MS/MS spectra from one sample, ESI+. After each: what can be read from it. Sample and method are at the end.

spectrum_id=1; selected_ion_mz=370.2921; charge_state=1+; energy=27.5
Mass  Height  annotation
60.0812  14  C3H10N+
81.0699  1
83.0854  1
85.0287  100  C4H5O2+
91.9498  1
95.0860  2
97.0652  2
107.0864  1
109.1018  2
121.1017  3
135.1172  2
144.1026  3
149.1330  1
157.0496  1
191.1793  5  C14H23+
209.1902  4  C14H25O+
311.2220  8  C18H31O4+ (loss of C3H9N)
370.2961  57  C21H40NO4+ (precursor)
//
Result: C21H40NO4+; most likely C21H40NO4 as [M]+. No structure assigned. Class: Fatty Acyls. (p = 0.88). RT 1.9 min.

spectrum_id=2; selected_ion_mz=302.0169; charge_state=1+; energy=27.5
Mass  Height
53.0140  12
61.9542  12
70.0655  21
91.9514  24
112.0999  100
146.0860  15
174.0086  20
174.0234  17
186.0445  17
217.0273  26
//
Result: Small ions: 70.0655 C4H8N+, 53.0140 C2HN2+. Commonly read as 70.0655 (proline immonium), though other structures fit. RT 2.0 min.

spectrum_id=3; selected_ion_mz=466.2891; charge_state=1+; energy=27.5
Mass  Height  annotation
60.0810  2
86.0967  7  C5H12N+
91.9509  5
100.0866  2
104.1073  68  C5H14NO+
111.9162  2
184.0739  100  C5H15NO4P+
184.0988  3
283.2291  3
389.2112  3
448.2805  4
466.2931  9  C22H45NO7P+ (precursor)
//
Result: C22H45NO7P+; most likely C22H44NO7P as [M+H]+. No structure assigned. Class: Glycerophospholipids. (p = 0.92). RT 2.0 min.

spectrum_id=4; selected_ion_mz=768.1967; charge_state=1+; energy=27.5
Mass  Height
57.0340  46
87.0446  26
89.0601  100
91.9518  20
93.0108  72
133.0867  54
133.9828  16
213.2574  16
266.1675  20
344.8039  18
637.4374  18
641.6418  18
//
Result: Small ions: 89.0601 C4H9O2+, 87.0446 C4H7O2+, 57.0340 C3H5O+. Commonly read as 89.0601 (polyethylene glycol unit), though other structures fit. RT 2.0 min.

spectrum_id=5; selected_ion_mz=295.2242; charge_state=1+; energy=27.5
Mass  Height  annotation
71.0859  14  C5H11+
81.0702  9  C6H9+
83.0859  7  C6H11+
91.9493  13
91.9543  7
95.0859  9  C7H11+
97.1015  11  C7H13+
99.0811  13  C6H11O+
109.1015  8  C8H13+
113.0962  9  C7H13O+
121.1013  7  C9H13+
125.0964  9  C8H13O+
165.1279  8  C11H17O+
179.1432  7  C12H19O+
189.1129  8
269.9194  7
277.2170  66  C18H29O2+ (loss of H2O)
295.2270  100  C18H31O3+ (precursor)
//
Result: Best ion formula, uncertain: C18H31O3+. A better scan would help confirm this. (p = 0.67). RT 2.0 min.

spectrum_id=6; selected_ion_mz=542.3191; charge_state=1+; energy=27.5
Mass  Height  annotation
86.0967  5  C5H12N+
104.1075  2
184.0739  100  C5H15NO4P+
//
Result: Likely the lipid LPC 20:5 (C28H48NO7P, [M+H]+). (p = 0.76). RT 2.0 min.

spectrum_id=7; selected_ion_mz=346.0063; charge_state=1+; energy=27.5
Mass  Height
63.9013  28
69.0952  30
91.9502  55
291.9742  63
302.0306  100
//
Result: Reads as inorganic or metal-containing ion. (p = 0.80). RT 2.0 min.

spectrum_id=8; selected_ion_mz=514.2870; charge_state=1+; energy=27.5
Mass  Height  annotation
54.9649  4
70.9572  4
86.0966  19  C5H12N+
91.9518  22
104.1074  100  C5H14NO+
146.9823  25  C2H5NaO4P+
147.1134  4
184.0738  58
210.9393  5
309.2418  9
322.1332  6
455.2184  63  C21H37NaO7P+ (loss of C3H9N)
509.5844  7
514.2936  9  C24H46NNaO7P+ (precursor)
//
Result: Tentatively the lipid LPC 16:2 (C24H46NO7P, [M+Na]+). (p = 0.59). RT 2.1 min.

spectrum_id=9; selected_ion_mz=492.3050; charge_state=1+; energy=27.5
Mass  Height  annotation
60.0811  2
86.0966  8  C5H12N+
91.9531  2
104.1073  59  C5H14NO+
125.0004  2
146.9821  3
147.9852  1
184.0739  100  C5H15NO4P+
287.2494  2
309.2433  3
433.2219  2
474.2991  5  C24H45NO6P+ (loss of H2O)
492.3108  7  C24H47NO7P+ (precursor)
//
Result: Tentatively the lipid LPC 16:2 (C24H46NO7P, [M+H]+). (p = 0.67). RT 2.1 min.

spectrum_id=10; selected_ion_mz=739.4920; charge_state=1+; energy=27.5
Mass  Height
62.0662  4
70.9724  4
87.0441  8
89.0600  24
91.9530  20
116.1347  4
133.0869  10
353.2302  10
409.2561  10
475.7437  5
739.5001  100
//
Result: Small ions: 89.0600 C4H9O2+, 87.0441 C4H7O2+. Commonly read as 89.0600 (polyethylene glycol unit), though other structures fit. RT 2.2 min.

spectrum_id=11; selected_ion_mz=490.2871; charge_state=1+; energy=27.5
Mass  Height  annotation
57.0704  2
71.0858  2
85.1015  1
86.0967  28  C5H12N+
91.9501  1
95.0859  2
97.1014  1
104.1073  3
146.9822  100  C2H5NaO4P+
164.9927  1
184.0739  2
188.0089  2
211.2063  2
229.2166  2
285.2432  60  C17H33O3+
307.2249  2
431.2182  49  C19H37NaO7P+ (loss of C3H9N)
490.2917  11  C22H46NNaO7P+ (precursor)
//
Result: Tentatively the lipid LPC 14:0 (C22H46NO7P, [M+Na]+). (p = 0.67). RT 2.2 min.

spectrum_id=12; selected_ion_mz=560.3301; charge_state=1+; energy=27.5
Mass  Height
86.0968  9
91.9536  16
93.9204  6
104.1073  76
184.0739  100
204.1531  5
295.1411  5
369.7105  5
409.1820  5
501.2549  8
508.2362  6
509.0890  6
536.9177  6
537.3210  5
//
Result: Small ions: 104.1073 C5H14NO+, 86.0968 C5H12N+. Commonly read as 104.1073 (choline), though other structures fit. RT 2.2 min.

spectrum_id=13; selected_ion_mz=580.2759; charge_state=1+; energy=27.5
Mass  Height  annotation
58.0596  3
61.0356  4
66.9324  4
86.0966  24  C5H12N+
91.9502  10
104.1073  100  C5H14NO+
162.9565  5  C2H5KO4P+
521.2026  11
//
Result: Tentatively the lipid LPC 20:5 (C28H48NO7P, [M+K]+). (p = 0.59). RT 2.2 min.

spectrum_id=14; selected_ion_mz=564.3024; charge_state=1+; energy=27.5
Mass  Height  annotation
86.0967  20  C5H12N+
89.0600  2
91.9520  2
104.1073  100  C5H14NO+
114.9506  1
131.0864  1
133.0861  2
138.9722  1
146.9821  27  C2H5NaO4P+
176.9926  1
359.2595  2
381.2404  8
461.2071  3
505.2342  84  C25H39NaO7P+ (loss of C3H9N)
564.3038  3  C28H48NNaO7P+ (precursor)
//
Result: Tentatively the lipid LPC 20:5 (C28H48NO7P, [M+Na]+). (p = 0.50). RT 2.2 min.

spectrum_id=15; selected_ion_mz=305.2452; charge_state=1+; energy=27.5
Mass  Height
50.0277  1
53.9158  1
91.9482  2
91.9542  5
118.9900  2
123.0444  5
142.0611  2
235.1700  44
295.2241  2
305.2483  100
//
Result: Ranked ion formulas (unconfirmed): C20H33O2+, score 0.12. RT 2.2 min.

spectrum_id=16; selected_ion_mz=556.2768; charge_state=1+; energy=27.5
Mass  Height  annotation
86.0967  22  C5H12N+
91.9499  6
104.1074  100  C5H14NO+
162.9447  2
162.9560  10  C2H5KO4P+
203.8346  2
263.9384  2
288.0482  1
497.2080  19  C23H39KO7P+ (loss of C3H9N)
//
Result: Likely the lipid LPC 18:3 (C26H48NO7P, [M+K]+). (p = 0.73). RT 2.2 min.

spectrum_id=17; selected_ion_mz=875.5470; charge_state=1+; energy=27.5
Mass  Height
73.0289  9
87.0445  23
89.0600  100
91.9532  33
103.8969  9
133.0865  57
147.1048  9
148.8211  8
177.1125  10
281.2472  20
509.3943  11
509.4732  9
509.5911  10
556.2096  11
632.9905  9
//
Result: Small ions: 89.0600 C4H9O2+, 87.0445 C4H7O2+, 73.0289 C3H5O2+. Commonly read as 89.0600 (polyethylene glycol unit), though other structures fit. RT 2.2 min.

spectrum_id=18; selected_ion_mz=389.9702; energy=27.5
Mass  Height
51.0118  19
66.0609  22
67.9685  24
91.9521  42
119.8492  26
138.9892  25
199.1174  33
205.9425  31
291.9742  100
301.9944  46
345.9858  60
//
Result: Reads as inorganic or metal-containing ion. (p = 0.80). RT 2.3 min.

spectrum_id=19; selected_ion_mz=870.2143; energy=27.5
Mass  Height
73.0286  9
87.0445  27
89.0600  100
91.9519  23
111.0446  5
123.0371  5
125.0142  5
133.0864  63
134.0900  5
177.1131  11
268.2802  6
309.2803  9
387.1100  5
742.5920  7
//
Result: Small ions: 89.0600 C4H9O2+, 87.0445 C4H7O2+, 73.0286 C3H5O2+. Commonly read as 89.0600 (polyethylene glycol unit), though other structures fit. The spectrum may be mixed. RT 2.3 min.

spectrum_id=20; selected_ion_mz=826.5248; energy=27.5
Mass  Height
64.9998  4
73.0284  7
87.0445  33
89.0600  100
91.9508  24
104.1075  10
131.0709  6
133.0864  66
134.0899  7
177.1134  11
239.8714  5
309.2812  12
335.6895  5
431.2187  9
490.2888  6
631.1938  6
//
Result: Small ions: 104.1075 C5H14NO+, 89.0600 C4H9O2+, 87.0445 C4H7O2+, 73.0284 C3H5O2+. Commonly read as 89.0600 (polyethylene glycol unit), though other structures fit. The spectrum may be mixed. RT 2.3 min.

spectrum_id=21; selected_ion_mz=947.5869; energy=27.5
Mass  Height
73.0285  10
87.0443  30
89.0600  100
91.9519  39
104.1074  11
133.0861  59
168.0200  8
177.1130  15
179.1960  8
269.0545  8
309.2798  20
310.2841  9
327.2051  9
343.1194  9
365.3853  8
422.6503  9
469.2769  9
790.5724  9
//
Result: Small ions: 104.1074 C5H14NO+, 89.0600 C4H9O2+, 87.0443 C4H7O2+, 73.0285 C3H5O2+. Commonly read as 89.0600 (polyethylene glycol unit), though other structures fit. RT 2.3 min.

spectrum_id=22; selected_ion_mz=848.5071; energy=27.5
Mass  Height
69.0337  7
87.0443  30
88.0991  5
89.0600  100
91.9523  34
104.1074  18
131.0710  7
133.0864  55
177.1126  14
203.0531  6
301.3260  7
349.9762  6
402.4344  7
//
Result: Small ions: 104.1074 C5H14NO+, 89.0600 C4H9O2+, 87.0443 C4H7O2+. Commonly read as 104.1074 (choline), 89.0600 (polyethylene glycol unit), though other structures fit. RT 2.3 min.

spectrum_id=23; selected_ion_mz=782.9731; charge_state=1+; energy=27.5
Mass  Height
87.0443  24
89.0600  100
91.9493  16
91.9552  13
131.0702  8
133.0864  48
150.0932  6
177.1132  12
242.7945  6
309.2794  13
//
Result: Small ions: 89.0600 C4H9O2+, 87.0443 C4H7O2+. Commonly read as 89.0600 (polyethylene glycol unit), though other structures fit. RT 2.3 min.

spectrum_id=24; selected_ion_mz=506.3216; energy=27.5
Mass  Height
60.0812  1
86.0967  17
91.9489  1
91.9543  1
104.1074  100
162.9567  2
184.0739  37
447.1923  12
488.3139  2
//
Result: Ranked ion formulas (unconfirmed): C25H49NO7P+, score 0.64; C23H50NNaO7P+, score 0.26; C27H44N3O6+, score 0.09. The first would be C25H48NO7P as [M+H]+. Assuming C25H49NO7P+: main product ions: 184.0739 C5H15NO4P+, 104.1074 C5H14NO+, 86.0967 C5H12N+. The spectrum may be mixed. RT 2.4 min.

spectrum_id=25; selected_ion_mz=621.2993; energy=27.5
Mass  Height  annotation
91.9515  70
102.9676  24
114.8795  27
123.1594  27
203.1801  38  C15H23+
210.0823  30
216.0136  25
269.2270  99  C20H29+
286.1936  28
287.2386  61  C20H31O+
326.3173  26
327.1431  26  C16H23O7+
361.2739  100  C23H37O3+
367.6963  28
395.0652  29
545.2429  29
//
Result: Likely the lipid LPI 20:4 (C29H49O12P, [M+H]+). A better scan would help confirm this. (p = 0.75). RT 2.4 min.

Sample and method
Mass spectrometer: Thermo Q Exactive Orbitrap
Run type: pooled QC
Sample: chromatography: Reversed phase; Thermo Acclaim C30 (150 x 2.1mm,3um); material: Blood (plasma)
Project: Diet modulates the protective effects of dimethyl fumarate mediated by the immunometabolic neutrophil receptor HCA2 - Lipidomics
